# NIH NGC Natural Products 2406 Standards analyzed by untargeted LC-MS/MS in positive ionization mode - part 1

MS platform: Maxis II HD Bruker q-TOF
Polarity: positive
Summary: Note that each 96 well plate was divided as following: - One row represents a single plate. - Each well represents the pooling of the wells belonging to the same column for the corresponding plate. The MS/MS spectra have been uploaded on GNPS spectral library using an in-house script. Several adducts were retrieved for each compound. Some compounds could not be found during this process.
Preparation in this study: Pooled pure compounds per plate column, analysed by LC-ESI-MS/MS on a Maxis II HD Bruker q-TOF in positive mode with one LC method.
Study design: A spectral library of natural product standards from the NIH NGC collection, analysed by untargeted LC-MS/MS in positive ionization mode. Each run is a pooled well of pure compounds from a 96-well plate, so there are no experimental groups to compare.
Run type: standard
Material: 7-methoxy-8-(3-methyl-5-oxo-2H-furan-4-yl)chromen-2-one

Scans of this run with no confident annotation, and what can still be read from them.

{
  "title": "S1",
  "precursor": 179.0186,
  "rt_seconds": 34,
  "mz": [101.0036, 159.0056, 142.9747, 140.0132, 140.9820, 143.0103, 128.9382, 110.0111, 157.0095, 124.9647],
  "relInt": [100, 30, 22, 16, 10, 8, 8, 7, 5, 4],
  "assignment": ["C2H6NaOS+ (C2H6OS lost)", "", "", "", "", "", "", "", "", ""]
}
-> Tentative composition C4H12NaO2S2+. Confidence 0.64.

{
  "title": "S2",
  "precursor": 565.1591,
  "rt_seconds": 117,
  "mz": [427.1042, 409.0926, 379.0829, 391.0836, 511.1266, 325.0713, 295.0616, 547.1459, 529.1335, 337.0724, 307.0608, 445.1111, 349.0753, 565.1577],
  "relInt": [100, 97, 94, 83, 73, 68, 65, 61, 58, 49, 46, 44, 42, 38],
  "assignment": ["", "", "C14H19O12+", "C15H19O12+", "C26H23O11+ (3 H2O lost)", "C18H13O6+", "C17H11O5+", "C26H27O13+ (H2O lost)", "C26H25O12+ (2 H2O lost)", "C19H13O6+", "C18H11O5+", "C22H21O10+", "C13H17O11+", "C26H29O14+ precursor"]
}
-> [M+H]+ of C26H28O14; probably Schaftoside, O=c1cc(-c2ccc(O)cc2)oc2c(C3OCC(O)C(O)C3O)c(O)c(C3OC(CO)C(O)C(O)C3O)c(O)c12 or a near isomer. This scan alone may not settle the call. Confidence 0.82.
Structure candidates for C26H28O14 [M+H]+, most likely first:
- 0.39 Schaftoside, O=c1cc(-c2ccc(O)cc2)oc2c(C3OCC(O)C(O)C3O)c(O)c(C3OC(CO)C(O)C(O)C3O)c(O)c12
- 0.16 Isoschaftoside, O=c1cc(-c2ccc(O)cc2)oc2c(C3OC(CO)C(O)C(O)C3O)c(O)c(C3OCC(O)C(O)C3O)c(O)c12
- 0.06 Apigenin 6-C-glucoside 8-C-arabinoside, O=c1cc(-c2ccc(O)cc2)oc2c(C3OC(CO)C(O)C3O)c(O)c(C3OC(CO)C(O)C(O)C3O)c(O)c12
- 0.05 O=c1cc(-c2ccc(O)cc2)oc2c(C3OC(CO)C(O)C(O)C3O)c(O)c(C3OC(CO)C(O)C3O)c(O)c12
- 0.03 O=c1c(C2OCC(O)C(O)C2O)c(-c2ccc(O)cc2)oc2cc(O)c(C3OC(CO)C(O)C(O)C3O)c(O)c12
- 0.31 other

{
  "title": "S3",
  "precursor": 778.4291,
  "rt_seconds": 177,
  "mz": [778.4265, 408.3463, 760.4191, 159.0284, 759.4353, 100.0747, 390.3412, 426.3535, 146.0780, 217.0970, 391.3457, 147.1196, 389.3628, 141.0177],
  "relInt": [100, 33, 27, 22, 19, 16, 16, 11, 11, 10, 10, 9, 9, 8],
  "assignment": ["C37H64NO16+ precursor", "C25H46NO3+", "C37H62NO15+ (H2O lost)", "C6H7O5+", "", "C5H10NO+", "C25H44NO2+", "C25H48NO4+", "", "", "", "", "C23H49O4+", "C6H5O4+"]
}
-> Tentative composition C37H64NO16+. This scan alone may not settle the call. Confidence 0.71.
Structure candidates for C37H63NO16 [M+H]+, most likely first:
- 0.25 CCCCC(C)C(OC(=O)CC(CC(=O)O)C(=O)O)C(C)(CC(C)CC(O)CCCCC(O)CC(O)C(C)NC(C)=O)OC(=O)CC(CC(=O)O)C(=O)O
- 0.75 other

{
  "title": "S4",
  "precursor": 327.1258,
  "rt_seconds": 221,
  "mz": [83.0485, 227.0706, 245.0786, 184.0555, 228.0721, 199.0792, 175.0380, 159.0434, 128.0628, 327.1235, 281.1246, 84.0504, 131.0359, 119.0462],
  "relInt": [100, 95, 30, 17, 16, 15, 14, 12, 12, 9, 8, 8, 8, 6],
  "assignment": ["C5H7O+", "C14H11O3+", "C14H13O4+ (C5H6O lost)", "", "", "", "C10H7O3+", "C10H7O2+", "", "C19H19O5+ precursor", "", "", "", ""]
}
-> Tentative composition C19H19O5+. This scan alone may not settle the call. Confidence 0.59.

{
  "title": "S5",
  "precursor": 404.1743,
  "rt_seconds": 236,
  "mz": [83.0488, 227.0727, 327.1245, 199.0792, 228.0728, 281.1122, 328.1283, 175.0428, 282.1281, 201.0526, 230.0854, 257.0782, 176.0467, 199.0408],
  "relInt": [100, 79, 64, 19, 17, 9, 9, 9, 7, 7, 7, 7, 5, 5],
  "assignment": ["C5H7O+", "C14H11O3+", "C19H19O5+ (C2H7NO2 lost)", "C6H15O7+", "", "", "", "", "", "C12H9O3+", "", "C15H13O4+", "", "C12H7O3+"]
}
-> C21H26NO7+; most likely C21H22O7 as [M+NH4]+. No structure assigned. Likely class: Coumarins and derivatives. Confidence 0.82.
Structure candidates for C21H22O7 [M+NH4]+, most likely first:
- 0.20 CC=C(C)C(=O)OC1C(OC(C)=O)c2c(ccc3ccc(=O)oc23)OC1(C)C
- 0.14 Samidin, CC(=O)OC1c2c(ccc3ccc(=O)oc23)OC(C)(C)C1OC(=O)C=C(C)C
- 0.66 other

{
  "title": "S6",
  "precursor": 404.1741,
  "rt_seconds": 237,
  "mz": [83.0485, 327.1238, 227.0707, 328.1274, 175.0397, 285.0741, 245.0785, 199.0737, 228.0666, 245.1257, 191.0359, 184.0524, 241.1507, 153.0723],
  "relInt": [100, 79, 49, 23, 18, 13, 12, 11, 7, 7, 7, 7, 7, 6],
  "assignment": ["C5H7O+", "C19H19O5+ (C2H7NO2 lost)", "C14H11O3+", "", "C10H7O3+", "C16H13O5+", "C14H13O4+", "C13H11O2+", "C13H10NO3+", "", "", "", "", ""]
}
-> C21H26NO7+; most likely C21H22O7 as [M+NH4]+. No structure assigned. Confidence 0.82.
Structure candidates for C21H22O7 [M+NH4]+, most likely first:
- 0.20 CC=C(C)C(=O)OC1C(OC(C)=O)c2c(ccc3ccc(=O)oc23)OC1(C)C
- 0.14 Samidin, CC(=O)OC1c2c(ccc3ccc(=O)oc23)OC(C)(C)C1OC(=O)C=C(C)C
- 0.66 other

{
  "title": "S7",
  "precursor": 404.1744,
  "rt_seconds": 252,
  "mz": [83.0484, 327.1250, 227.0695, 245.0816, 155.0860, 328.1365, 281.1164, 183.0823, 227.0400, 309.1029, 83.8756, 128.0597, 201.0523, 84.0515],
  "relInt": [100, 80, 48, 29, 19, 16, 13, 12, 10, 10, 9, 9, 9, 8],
  "assignment": ["C5H7O+", "C19H19O5+ (C2H7NO2 lost)", "C14H11O3+", "C14H13O4+", "C12H11+", "C15H22NO7+ (C6H4 lost)", "C18H17O3+", "C13H11O+", "", "", "", "", "C12H9O3+", ""]
}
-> C21H26NO7+; most likely C21H22O7 as [M+NH4]+. No structure assigned. Confidence 0.95.
Structure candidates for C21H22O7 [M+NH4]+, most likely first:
- 0.27 CC=C(C)C(=O)OC1C(OC(C)=O)c2c(ccc3ccc(=O)oc23)OC1(C)C
- 0.24 Samidin, CC(=O)OC1c2c(ccc3ccc(=O)oc23)OC(C)(C)C1OC(=O)C=C(C)C
- 0.05 CC=C(C)C(=O)OC1C(=O)Oc2c(ccc3c2C=CC(C)(C)O3)C1OC(C)=O
- 0.04 CC=C(C)C(=O)OC1C(=O)Oc2cc3c(cc2C1OC(C)=O)C=CC(C)(C)O3
- 0.40 other

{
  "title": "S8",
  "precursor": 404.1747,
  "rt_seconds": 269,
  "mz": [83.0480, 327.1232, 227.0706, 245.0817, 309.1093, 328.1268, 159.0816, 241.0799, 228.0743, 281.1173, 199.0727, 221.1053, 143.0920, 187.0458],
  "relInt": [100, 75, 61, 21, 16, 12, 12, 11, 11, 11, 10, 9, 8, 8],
  "assignment": ["C5H7O+", "C19H19O5+ (C2H7NO2 lost)", "C14H11O3+", "C14H13O4+", "C19H17O4+ (C2H9NO3 lost)", "", "C11H11O+", "", "", "C18H17O3+", "", "", "", ""]
}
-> [M+NH4]+ of C21H22O7; a weak lead is Samidin, CC(=O)OC1c2c(ccc3ccc(=O)oc23)OC(C)(C)C1OC(=O)C=C(C)C or something close to it. Confidence 0.58.
Structure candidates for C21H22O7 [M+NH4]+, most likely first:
- 0.30 CC=C(C)C(=O)OC1C(OC(C)=O)c2c(ccc3ccc(=O)oc23)OC1(C)C
- 0.15 Samidin, CC(=O)OC1c2c(ccc3ccc(=O)oc23)OC(C)(C)C1OC(=O)C=C(C)C
- 0.55 other

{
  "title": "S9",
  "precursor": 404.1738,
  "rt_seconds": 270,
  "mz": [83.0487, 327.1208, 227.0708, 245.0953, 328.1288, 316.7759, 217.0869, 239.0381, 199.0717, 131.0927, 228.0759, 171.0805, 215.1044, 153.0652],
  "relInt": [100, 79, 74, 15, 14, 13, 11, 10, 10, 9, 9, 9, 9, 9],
  "assignment": ["C5H7O+", "C19H19O5+ (C2H7NO2 lost)", "C14H11O3+", "C18H13O+", "", "", "C13H13O3+", "", "", "", "", "C12H11O+", "C14H15O2+", ""]
}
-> [M+NH4]+ of C21H22O7; probably CC=C(C)C(=O)OC1c2c(ccc3ccc(=O)oc23)OC(C)(C)C1OC(C)=O or a near isomer. Confidence 0.76.
Structure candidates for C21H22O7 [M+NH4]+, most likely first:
- 0.30 CC=C(C)C(=O)OC1C(OC(C)=O)c2c(ccc3ccc(=O)oc23)OC1(C)C
- 0.21 Samidin, CC(=O)OC1c2c(ccc3ccc(=O)oc23)OC(C)(C)C1OC(=O)C=C(C)C
- 0.07 CC=C(C)C(=O)OC1C(=O)Oc2c(ccc3c2C=CC(C)(C)O3)C1OC(C)=O
- 0.04 CC=C(C)C(=O)OC1C(=O)Oc2cc3c(cc2C1OC(C)=O)C=CC(C)(C)O3
- 0.03 CC=C(C)C(=O)OC1c2c(ccc3ccc(=O)oc23)OC(C)(C)C1OC(C)=O
- 0.35 other

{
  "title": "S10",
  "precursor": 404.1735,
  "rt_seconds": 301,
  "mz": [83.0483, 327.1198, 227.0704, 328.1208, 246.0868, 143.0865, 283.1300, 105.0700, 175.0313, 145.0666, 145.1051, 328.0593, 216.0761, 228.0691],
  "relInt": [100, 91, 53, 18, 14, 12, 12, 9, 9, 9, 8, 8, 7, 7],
  "assignment": ["C5H7O+", "C19H19O5+ (C2H7NO2 lost)", "C14H11O3+", "", "", "C11H11+", "C18H19O3+", "C8H9+", "", "C10H9O+", "", "", "", ""]
}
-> C21H26NO7+; most likely C21H22O7 as [M+NH4]+. No structure assigned. Confidence 0.98.
Structure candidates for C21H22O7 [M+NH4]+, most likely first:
- 0.30 CC=C(C)C(=O)OC1C(OC(C)=O)c2c(ccc3ccc(=O)oc23)OC1(C)C
- 0.25 Samidin, CC(=O)OC1c2c(ccc3ccc(=O)oc23)OC(C)(C)C1OC(=O)C=C(C)C
- 0.04 CC=C(C)C(=O)OC1C(=O)Oc2cc3c(cc2C1OC(C)=O)C=CC(C)(C)O3
- 0.04 CC=C(C)C(=O)OC1C(=O)Oc2c(ccc3c2C=CC(C)(C)O3)C1OC(C)=O
- 0.37 other

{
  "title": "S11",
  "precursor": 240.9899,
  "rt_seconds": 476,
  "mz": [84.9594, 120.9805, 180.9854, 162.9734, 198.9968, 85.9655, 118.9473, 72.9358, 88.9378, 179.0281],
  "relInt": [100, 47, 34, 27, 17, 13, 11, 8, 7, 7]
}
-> Reads as inorganic or metal-containing ion. Confidence 0.80.
